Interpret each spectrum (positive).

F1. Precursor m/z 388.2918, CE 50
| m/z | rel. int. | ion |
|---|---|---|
| 84.081 | 100 | C5H10N+ |
| 86.096 | 12 | C5H12N+ |
| 101.107 | 4 | C5H13N2+ |
| 129.102 | 78 | C6H13N2O+ |
| 130.086 | 10 | C6H12NO2+ |
| 147.113 | 9 | C6H15N2O2+ |
| 275.208 | 5 | C12H27N4O3+ (C6H11NO lost) |
-> Ion C18H38N5O4+, likely [M+H]+ of C18H37N5O4; structure open. (p = 0.99). Retention time: 15.2 min.
Ranked candidates for C18H37N5O4 [M+H]+: lysylleucyllysine, CC(C)CC(NC(=O)C(N)CCCCN)C(=O)NC(CCCCN)C(=O)O: 0.13; leucyllysyllysine, CC(C)CC(N)C(=O)NC(CCCCN)C(=O)NC(CCCCN)C(=O)O: 0.04; lysylisoleucyllysine, CCC(C)C(NC(=O)C(N)CCCCN)C(=O)NC(CCCCN)C(=O)O: 0.04; something else: 0.79

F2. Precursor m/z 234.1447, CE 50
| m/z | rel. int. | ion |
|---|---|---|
| 56.050 | 5 | C3H6N+ (C6H14N2O4 lost) |
| 60.044 | 8 | C2H6NO+ (C7H14N2O3 lost) |
| 84.081 | 100 | C5H10N+ (C4H10N2O4 lost) |
| 115.967 | 3 |  |
| 122.004 | 3 |  |
| 129.102 | 7 | C6H13N2O+ (C3H7NO3 lost) |
| 130.087 | 7 | C6H12NO2+ (C3H8N2O2 lost) |
| 136.113 | 3 |  |
| 147.112 | 4 |  |
-> Likely Seryl-lysine, NCCCCC(NC(=O)C(N)CO)C(=O)O or a close isomer (C9H19N3O4, [M+H]+). Class: Carboxylic acids and derivatives. (p = 0.77). Retention time: 15.2 min.
Ranked candidates for C9H19N3O4 [M+H]+: Seryl-lysine, NCCCCC(NC(=O)C(N)CO)C(=O)O: 0.77; something else: 0.23

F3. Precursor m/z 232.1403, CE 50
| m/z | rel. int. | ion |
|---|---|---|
| 55.054 | 7 | C4H7+ (C4H11N5O3 lost) |
| 56.057 | 5 |  |
| 60.056 | 20 |  |
| 70.065 | 100 | C4H8N+ (C4H10N4O3 lost) |
| 72.081 | 12 | C4H10N+ (C4H8N4O3 lost) |
| 73.084 | 9 |  |
| 86.096 | 9 | C5H12N+ (C3H6N4O3 lost) |
| 87.100 | 5 |  |
| 112.087 | 7 | C5H10N3+ (C3H8N2O3 lost) |
| 172.108 | 7 | C7H14N3O2+ (CH4N2O lost) |
| 173.092 | 8 | C7H13N2O3+ (CH5N3 lost) |
| 215.114 | 6 | C8H15N4O3+ (NH3 lost) |
| 232.140 | 12 | precursor |
-> Tentatively Arginylglycine, N=C(N)NCCCC(N)C(=O)NCC(=O)O or a related isomer (C8H17N5O3, [M+H]+). (p = 0.63). Retention time: 15.2 min.
Ranked candidates for C8H17N5O3 [M+H]+: Arginylglycine, N=C(N)NCCCC(N)C(=O)NCC(=O)O: 0.63; something else: 0.37

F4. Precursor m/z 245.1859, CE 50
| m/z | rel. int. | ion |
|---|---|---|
| 69.070 | 5 | C5H9+ (C7H16N2O3 lost) |
| 70.065 | 33 | C4H8N+ (C8H17NO3 lost) |
| 84.080 | 8 | C5H10N+ (C7H15NO3 lost) |
| 86.096 | 100 | C5H12N+ (C7H13NO3 lost) |
| 98.060 | 4 | C5H8NO+ (C7H17NO2 lost) |
| 120.081 | 10 | C8H10N+ (C4H15NO3 lost) |
-> Tentatively H-Leu-Ile-OH, CCC(C)C(NC(=O)C(N)CC(C)C)C(=O)O or a related isomer (C12H24N2O3, [M+H]+). Class: Carboxylic acids and derivatives. (p = 0.57). Retention time: 15.1 min.

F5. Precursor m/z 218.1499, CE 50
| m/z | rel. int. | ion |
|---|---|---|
| 62.996 | 16 |  |
| 77.052 | 16 |  |
| 84.081 | 100 | C5H10N+ (C4H10N2O3 lost) |
| 130.086 | 23 | C6H12NO2+ (C3H8N2O lost) |
| 197.790 | 14 |  |
-> Best ion formula, uncertain: C9H20N3O3+. Class: Carboxylic acids and derivatives. (p = 0.61). Retention time: 15.1 min.

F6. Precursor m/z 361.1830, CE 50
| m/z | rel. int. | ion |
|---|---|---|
| 70.065 | 100 | C4H8N+ |
| 104.907 | 24 |  |
| 165.104 | 23 |  |
| 350.136 | 20 |  |
-> Ion C13H25N6O6+, likely [M+H]+ of C13H24N6O6; structure open. This scan alone may not settle the call. (p = 0.92). Retention time: 15.1 min.

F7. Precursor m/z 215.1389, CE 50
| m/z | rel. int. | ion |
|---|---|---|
| 70.065 | 100 | C4H8N+ (C6H11NO3 lost) |
| 72.081 | 3 |  |
| 215.139 | 2 | precursor |
-> Likely H-Pro-Val-OH, CC(C)C(NC(=O)C1CCCN1)C(=O)O or a close isomer (C10H18N2O3, [M+H]+). Class: Carboxylic acids and derivatives. (p = 0.77). Retention time: 15.2 min.
Ranked candidates for C10H18N2O3 [M+H]+: H-Pro-Val-OH, CC(C)C(NC(=O)C1CCCN1)C(=O)O: 0.77; something else: 0.23

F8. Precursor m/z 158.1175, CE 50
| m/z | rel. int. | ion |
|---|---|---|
| 44.049 | 17 | C2H6N+ (C6H10O2 lost) |
| 56.050 | 17 | C3H6N+ (C5H10O2 lost) |
| 83.099 | 13 |  |
| 101.067 | 17 |  |
| 112.112 | 100 | C7H14N+ (CH2O2 lost) |
| 158.118 | 40 | precursor |
-> Ion C8H16NO2+, likely [M+H]+ of C8H15NO2; structure open. Class: Carboxylic acids and derivatives. (p = 0.83). Retention time: 15.1 min.

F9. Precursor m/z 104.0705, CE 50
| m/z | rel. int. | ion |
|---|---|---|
| 56.049 | 100 | C3H6N+ (CH4O2 lost) |
| 57.034 | 5 | C3H5O+ (CH5NO lost) |
| 58.065 | 8 | C3H8N+ (CH2O2 lost) |
| 61.011 | 52 |  |
| 74.060 | 3 |  |
| 87.044 | 6 | C4H7O2+ (NH3 lost) |
| 104.071 | 10 | precursor |
-> Ion C4H10NO2+, likely [M+H]+ of C4H9NO2; structure open. (p = 0.86). Retention time: 15.1 min.
Ranked candidates for C4H9NO2 [M+H]+: (3-aminooxetan-3-yl)methanol, NC1(CO)COC1: 0.11; something else: 0.89

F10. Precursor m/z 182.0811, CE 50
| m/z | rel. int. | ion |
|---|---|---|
| 91.054 | 73 | C7H7+ (C2H5NO3 lost) |
| 119.049 | 59 | C8H7O+ (CH5NO2 lost) |
| 123.043 | 58 | C7H7O2+ (C2H5NO lost) |
| 136.076 | 100 | C8H10NO+ (CH2O2 lost) |
-> Tentatively Tyrosine, NC(Cc1ccc(O)cc1)C(=O)O or a related isomer (C9H11NO3, [M+H]+). Class: Carboxylic acids and derivatives. (p = 0.53). Retention time: 15.2 min.
Ranked candidates for C9H11NO3 [M+H]+: Tyrosine, NC(Cc1ccc(O)cc1)C(=O)O: 0.43; 3-Hydroxyphenylalanine, NC(Cc1cccc(O)c1)C(=O)O: 0.04; o-Tyrosine, NC(Cc1ccccc1O)C(=O)O: 0.04; something else: 0.49

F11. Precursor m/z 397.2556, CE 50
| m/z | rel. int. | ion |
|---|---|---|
| 83.061 | 5 | C4H7N2+ |
| 84.081 | 56 | C5H10N+ |
| 86.096 | 13 | C5H12N+ |
| 93.045 | 3 |  |
| 95.060 | 3 |  |
| 110.071 | 100 | C5H8N3+ |
| 129.102 | 35 | C6H13N2O+ |
| 152.143 | 4 |  |
| 156.077 | 92 | C6H10N3O2+ |
| 231.124 | 5 |  |
| 269.160 | 5 | C12H21N4O3+ (C6H12N2O lost) |
-> Tentatively CC(C)CC(NC(=O)C(Cc1cnc[nH]1)NC(=O)C(N)CCCCN)C(=O)O or a related isomer (C18H32N6O4, [M+H]+). Class: Polypeptides. (p = 0.53). Retention time: 15.1 min.

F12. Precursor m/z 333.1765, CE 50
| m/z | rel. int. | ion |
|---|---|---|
| 58.065 | 27 | C3H8N+ |
| 84.081 | 100 | C5H10N+ |
| 91.054 | 71 | C7H7+ |
| 92.058 | 18 |  |
| 108.002 | 15 |  |
| 117.072 | 14 |  |
| 241.273 | 19 |  |
-> Ion C13H25N4O6+, likely [M+H]+ of C13H24N4O6; structure open. (p = 0.81) The spectrum may be mixed. Retention time: 15.1 min.

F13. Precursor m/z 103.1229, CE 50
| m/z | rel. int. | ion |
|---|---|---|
| 56.049 | 10 | C3H6N+ (C2H9N lost) |
| 77.039 | 17 |  |
| 86.096 | 100 | C5H12N+ (NH3 lost) |
-> [M+H]+ of C5H14N2, probably Cadaverine, NCCCCCN. Class: Organonitrogen compounds. (p = 0.85). Retention time: 15.2 min.
Ranked candidates for C5H14N2 [M+H]+: Cadaverine, NCCCCCN: 0.85; something else: 0.15

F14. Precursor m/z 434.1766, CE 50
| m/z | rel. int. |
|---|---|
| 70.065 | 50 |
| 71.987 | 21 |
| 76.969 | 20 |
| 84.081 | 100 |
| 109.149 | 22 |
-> By mass alone: 84.081 C5H10N+, 70.065 C4H8N+. Commonly read as 84.081 (lysine or pipecolate immonium), 70.065 (proline immonium), though other structures fit. Retention time: 15.2 min.

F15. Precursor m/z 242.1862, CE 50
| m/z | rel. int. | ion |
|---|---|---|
| 70.065 | 100 | C4H8N+ (C8H16N2O2 lost) |
| 84.081 | 32 | C5H10N+ (C7H14N2O2 lost) |
| 147.114 | 13 | C6H15N2O2+ (C6H9N lost) |
| 209.120 | 10 |  |
-> Ion C12H24N3O2+, likely [M+H]+ of C12H23N3O2; structure open. (p = 0.80). Retention time: 15.1 min.

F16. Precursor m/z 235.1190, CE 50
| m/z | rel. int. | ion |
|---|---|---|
| 70.065 | 40 | C4H8N+ (C7H7N3O2 lost) |
| 84.080 | 23 | C5H10N+ (C6H5N3O2 lost) |
| 97.065 | 17 | C6H9O+ (C5H6N4O lost) |
| 110.071 | 100 | C5H8N3+ (C6H7NO2 lost) |
| 171.083 | 15 |  |
| 216.932 | 15 |  |
| 235.120 | 70 | precursor |
-> [M+H]+ of C11H14N4O2; best candidate, uncertain: Cyclo(his-pro), O=C1C(Cc2cnc[nH]2)N=C(O)C2CCCN12. Class: Carboxylic acids and derivatives. (p = 0.69). Retention time: 15.2 min.
Ranked candidates for C11H14N4O2 [M+H]+: Cyclo(his-pro), O=C1C(Cc2cnc[nH]2)N=C(O)C2CCCN12: 0.69; something else: 0.31

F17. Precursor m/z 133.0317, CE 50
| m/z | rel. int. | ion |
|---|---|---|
| 44.979 | 23 | CHS+ (C4H8O2 lost) |
| 53.039 | 10 | C4H5+ (CH4O2S lost) |
| 57.033 | 8 | C3H5O+ (C2H4OS lost) |
| 58.995 | 12 | C2H3S+ (C3H6O2 lost) |
| 61.011 | 96 | C2H5S+ (C3H4O2 lost) |
| 77.005 | 7 | C2H5OS+ (C3H4O lost) |
| 85.029 | 7 | C4H5O2+ (CH4S lost) |
| 86.096 | 8 |  |
| 87.026 | 100 | C4H7S+ (CH2O2 lost) |
| 87.100 | 23 |  |
| 90.125 | 5 |  |
| 98.887 | 6 |  |
| 133.032 | 31 | precursor |
-> Ion C5H9O2S+, likely [M+H]+ of C5H8O2S; structure open. (p = 0.73) The spectrum may be mixed. Retention time: 15.1 min.
Ranked candidates for C5H8O2S [M+H]+: 3-methylsulfanyloxolan-2-one, CSC1CCOC1=O: 0.19; something else: 0.81

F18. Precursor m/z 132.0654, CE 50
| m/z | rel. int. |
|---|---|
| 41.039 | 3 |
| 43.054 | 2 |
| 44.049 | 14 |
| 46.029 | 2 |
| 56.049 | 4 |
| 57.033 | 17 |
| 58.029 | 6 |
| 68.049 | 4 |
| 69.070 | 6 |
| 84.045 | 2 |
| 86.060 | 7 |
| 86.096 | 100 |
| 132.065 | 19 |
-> The ion is C5H10NO3+. Much of the strong signal is not assigned to this ion. The spectrum may be mixed. Retention time: 15.2 min.

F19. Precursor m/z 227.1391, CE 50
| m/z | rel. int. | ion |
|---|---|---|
| 58.065 | 47 | C3H8N+ (C8H11NO3 lost) |
| 68.049 | 76 | C4H6N+ (C7H13NO3 lost) |
| 72.993 | 38 |  |
| 82.065 | 72 | C5H8N+ (C6H11NO3 lost) |
| 153.139 | 100 | C9H17N2+ (C2H2O3 lost) |
| 181.135 | 73 |  |
-> Ion C11H19N2O3+, likely [M+H]+ of C11H18N2O3; structure open. Class: Carboxylic acids and derivatives. (p = 0.87). Retention time: 15.1 min.

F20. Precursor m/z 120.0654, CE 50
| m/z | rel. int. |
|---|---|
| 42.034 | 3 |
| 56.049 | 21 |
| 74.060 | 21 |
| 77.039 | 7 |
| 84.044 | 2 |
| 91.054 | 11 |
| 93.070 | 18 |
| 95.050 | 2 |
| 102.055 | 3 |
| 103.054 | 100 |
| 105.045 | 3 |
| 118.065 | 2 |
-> The ion is C4H10NO3+. Retention time: 15.1 min.

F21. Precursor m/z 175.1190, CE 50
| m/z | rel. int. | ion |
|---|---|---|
| 60.056 | 33 |  |
| 66.923 | 9 |  |
| 70.065 | 100 | C4H8N+ (C2H7N3O2 lost) |
| 71.069 | 14 |  |
| 72.081 | 12 | C4H10N+ (C2H5N3O2 lost) |
| 84.081 | 24 | C5H10N+ (CH5N3O2 lost) |
| 112.076 | 26 |  |
| 116.071 | 16 | C5H10NO2+ (CH5N3 lost) |
-> [M+H]+ of C6H14N4O2; best candidate, uncertain: Arginine, NC(N)=NCCCC(N)C(=O)O. This scan alone may not settle the call. (p = 0.67) The spectrum may be mixed. Retention time: 15.1 min.
Ranked candidates for C6H14N4O2 [M+H]+: Arginine, NC(N)=NCCCC(N)C(=O)O: 0.67; something else: 0.33

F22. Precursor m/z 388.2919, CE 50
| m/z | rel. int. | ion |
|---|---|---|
| 59.956 | 6 |  |
| 84.081 | 100 | C5H10N+ |
| 85.084 | 27 |  |
| 86.097 | 10 | C5H12N+ |
| 114.088 | 8 |  |
| 129.102 | 49 | C6H13N2O+ |
| 130.086 | 8 | C6H12NO2+ |
| 130.106 | 18 |  |
| 300.248 | 9 |  |
-> Ion C18H38N5O4+, likely [M+H]+ of C18H37N5O4; structure open. (p = 0.75). Retention time: 15.1 min.
Ranked candidates for C18H37N5O4 [M+H]+: Lys-Lys-Leu, CC(C)CC(NC(=O)C(CCCCN)NC(=O)C(N)CCCCN)C(=O)O: 0.06; lysylleucyllysine, CC(C)CC(NC(=O)C(N)CCCCN)C(=O)NC(CCCCN)C(=O)O: 0.04; lysylisoleucyllysine, CCC(C)C(NC(=O)C(N)CCCCN)C(=O)NC(CCCCN)C(=O)O: 0.03; something else: 0.87

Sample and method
MS platform: Thermo Orbitrap Exploris 240
Run type: pooled QC
Sample metadata: material: Bacterial cells
Data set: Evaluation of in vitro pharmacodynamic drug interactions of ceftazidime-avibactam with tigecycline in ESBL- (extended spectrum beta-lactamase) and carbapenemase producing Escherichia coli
